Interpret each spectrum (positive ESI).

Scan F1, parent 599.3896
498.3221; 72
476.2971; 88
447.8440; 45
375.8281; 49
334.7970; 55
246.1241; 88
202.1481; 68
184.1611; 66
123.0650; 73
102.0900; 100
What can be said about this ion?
No confident match or formula. Eluted at 10.1 min.

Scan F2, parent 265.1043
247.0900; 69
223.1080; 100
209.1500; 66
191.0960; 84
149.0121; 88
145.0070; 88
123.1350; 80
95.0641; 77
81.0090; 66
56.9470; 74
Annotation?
Not annotated. Eluted at 10.1 min.

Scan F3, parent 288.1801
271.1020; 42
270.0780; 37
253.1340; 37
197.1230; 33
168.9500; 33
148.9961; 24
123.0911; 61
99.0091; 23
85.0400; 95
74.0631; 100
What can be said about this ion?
No annotation. Eluted at 10.1 min.

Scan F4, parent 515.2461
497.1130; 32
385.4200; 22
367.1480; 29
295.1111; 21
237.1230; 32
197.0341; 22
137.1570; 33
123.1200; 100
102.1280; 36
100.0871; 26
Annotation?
Unassigned. Eluted at 10.1 min.

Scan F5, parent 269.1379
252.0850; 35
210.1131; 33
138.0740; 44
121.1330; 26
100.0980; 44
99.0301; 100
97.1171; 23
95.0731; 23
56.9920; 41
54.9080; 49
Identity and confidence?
Unassigned. Eluted at 10.1 min.

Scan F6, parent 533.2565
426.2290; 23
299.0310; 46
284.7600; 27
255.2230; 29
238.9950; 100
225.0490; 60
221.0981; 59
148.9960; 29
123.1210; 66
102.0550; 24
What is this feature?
No annotation. Eluted at 10.1 min.

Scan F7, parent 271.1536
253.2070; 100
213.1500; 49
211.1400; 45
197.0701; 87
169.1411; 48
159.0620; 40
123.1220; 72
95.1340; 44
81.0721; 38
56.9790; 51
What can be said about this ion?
Not annotated. Eluted at 10.1 min.

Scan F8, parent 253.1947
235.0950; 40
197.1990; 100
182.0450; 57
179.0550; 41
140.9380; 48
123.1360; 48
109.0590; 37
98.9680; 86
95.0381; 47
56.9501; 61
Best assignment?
No annotation. Eluted at 10.1 min.

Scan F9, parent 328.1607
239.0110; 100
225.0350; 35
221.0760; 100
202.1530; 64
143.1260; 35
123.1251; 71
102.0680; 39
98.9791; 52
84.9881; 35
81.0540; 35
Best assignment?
Unknown. Eluted at 10.1 min.

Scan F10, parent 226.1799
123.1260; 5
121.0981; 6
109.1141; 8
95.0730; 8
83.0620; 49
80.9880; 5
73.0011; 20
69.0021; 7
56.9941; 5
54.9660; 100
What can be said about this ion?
Best ion formula, uncertain: C13H24NO2+. A better scan would help confirm this. Some main peaks are unassigned, so the spectrum may be mixed. Eluted at 10.2 min.

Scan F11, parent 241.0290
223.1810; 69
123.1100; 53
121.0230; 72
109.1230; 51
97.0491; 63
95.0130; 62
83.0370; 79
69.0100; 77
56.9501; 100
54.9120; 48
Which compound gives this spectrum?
Not annotated. Eluted at 10.2 min.

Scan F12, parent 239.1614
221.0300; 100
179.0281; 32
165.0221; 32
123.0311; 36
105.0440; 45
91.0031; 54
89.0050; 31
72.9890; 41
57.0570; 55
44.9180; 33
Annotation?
No annotation. Eluted at 10.2 min.

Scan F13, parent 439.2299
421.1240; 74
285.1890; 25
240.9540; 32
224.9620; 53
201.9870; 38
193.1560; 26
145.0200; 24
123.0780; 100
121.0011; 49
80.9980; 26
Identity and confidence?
No annotation. Eluted at 10.2 min.

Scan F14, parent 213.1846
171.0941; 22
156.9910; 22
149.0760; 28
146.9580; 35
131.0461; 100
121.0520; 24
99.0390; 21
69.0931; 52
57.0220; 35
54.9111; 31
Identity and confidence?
Best ion formula, uncertain: C13H25O2+. A better scan would help confirm this. Some main peaks are unassigned, so the spectrum may be mixed. Eluted at 10.2 min.

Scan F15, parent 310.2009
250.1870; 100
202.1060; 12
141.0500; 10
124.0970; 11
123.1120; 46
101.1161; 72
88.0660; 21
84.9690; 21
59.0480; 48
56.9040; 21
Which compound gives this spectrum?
Best ion formula, uncertain: C17H28NO4+. A better scan would help confirm this. Some main peaks are unassigned, so the spectrum may be mixed. Eluted at 10.2 min.

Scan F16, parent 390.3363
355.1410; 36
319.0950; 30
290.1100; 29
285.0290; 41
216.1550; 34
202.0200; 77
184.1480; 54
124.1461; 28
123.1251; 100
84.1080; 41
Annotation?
No annotation. Eluted at 10.2 min.

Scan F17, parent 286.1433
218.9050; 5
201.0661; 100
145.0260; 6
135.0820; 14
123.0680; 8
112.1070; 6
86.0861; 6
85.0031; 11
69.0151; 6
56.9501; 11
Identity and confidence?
Best ion formula, uncertain: C17H20NO3+. A better scan would help confirm this. Some main peaks are unassigned, so the spectrum may be mixed. Eluted at 10.3 min.

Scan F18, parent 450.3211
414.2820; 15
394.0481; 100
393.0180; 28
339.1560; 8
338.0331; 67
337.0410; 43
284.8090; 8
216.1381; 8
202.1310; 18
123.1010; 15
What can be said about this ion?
Best ion formula, uncertain: C26H44NO5+. Eluted at 10.3 min.

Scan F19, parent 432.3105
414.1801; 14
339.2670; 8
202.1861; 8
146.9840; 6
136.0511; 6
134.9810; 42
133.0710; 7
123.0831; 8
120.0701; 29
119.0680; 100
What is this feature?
Best ion formula, uncertain: C26H42NO4+. Some main peaks are unassigned, so the spectrum may be mixed. Eluted at 10.3 min.

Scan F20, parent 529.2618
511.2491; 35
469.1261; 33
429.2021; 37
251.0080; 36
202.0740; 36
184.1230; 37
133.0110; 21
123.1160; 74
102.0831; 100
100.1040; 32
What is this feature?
Precursor loses H2O to 511.2491. Eluted at 10.3 min.

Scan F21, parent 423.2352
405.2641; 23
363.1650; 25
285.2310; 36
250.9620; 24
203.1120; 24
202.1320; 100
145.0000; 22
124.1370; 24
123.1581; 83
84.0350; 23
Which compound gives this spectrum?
No annotation. Eluted at 10.3 min.

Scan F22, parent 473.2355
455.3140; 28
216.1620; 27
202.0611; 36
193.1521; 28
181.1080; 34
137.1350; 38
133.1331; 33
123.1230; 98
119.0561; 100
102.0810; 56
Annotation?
Not annotated. Eluted at 10.3 min.

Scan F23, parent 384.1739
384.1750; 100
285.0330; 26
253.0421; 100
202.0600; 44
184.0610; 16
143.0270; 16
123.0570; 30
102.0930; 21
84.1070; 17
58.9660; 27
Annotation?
Best ion formula, uncertain: C21H26N3O2S+. Eluted at 10.4 min.

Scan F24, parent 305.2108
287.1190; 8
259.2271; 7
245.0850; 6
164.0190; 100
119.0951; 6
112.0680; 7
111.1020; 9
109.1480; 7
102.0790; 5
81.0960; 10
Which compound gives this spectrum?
Best ion formula, uncertain: C19H29O3+. A better scan would help confirm this. Some main peaks are unassigned, so the spectrum may be mixed. Eluted at 10.4 min.

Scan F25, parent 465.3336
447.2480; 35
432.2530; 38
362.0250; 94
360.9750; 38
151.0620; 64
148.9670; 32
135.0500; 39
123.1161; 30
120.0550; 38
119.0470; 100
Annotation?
Unassigned. Eluted at 10.4 min.

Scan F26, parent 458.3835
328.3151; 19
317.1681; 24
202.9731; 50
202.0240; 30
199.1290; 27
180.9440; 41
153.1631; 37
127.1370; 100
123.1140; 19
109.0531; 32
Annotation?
Not annotated. Eluted at 10.4 min.

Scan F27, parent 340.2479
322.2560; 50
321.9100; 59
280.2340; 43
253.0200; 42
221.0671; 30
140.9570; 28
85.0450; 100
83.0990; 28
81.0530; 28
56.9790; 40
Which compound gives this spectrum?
Best ion formula, uncertain: C19H34NO4+. Eluted at 10.4 min.

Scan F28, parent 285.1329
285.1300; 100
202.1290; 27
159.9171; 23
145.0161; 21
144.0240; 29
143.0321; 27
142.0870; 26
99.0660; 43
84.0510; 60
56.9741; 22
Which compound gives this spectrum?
Not annotated. Eluted at 10.4 min.

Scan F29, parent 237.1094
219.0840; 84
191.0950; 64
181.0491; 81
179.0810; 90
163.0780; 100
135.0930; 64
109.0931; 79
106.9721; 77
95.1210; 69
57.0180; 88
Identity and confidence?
Unknown. Eluted at 10.4 min.

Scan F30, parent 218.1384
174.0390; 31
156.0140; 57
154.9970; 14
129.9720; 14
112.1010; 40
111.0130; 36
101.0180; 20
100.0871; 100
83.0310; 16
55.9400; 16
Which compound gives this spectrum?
Best ion formula, uncertain: C10H20NO4+. Some main peaks are unassigned, so the spectrum may be mixed. Eluted at 10.5 min.

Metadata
Species: Homo sapiens
Instrument: Orbitrap Eclipse
Sample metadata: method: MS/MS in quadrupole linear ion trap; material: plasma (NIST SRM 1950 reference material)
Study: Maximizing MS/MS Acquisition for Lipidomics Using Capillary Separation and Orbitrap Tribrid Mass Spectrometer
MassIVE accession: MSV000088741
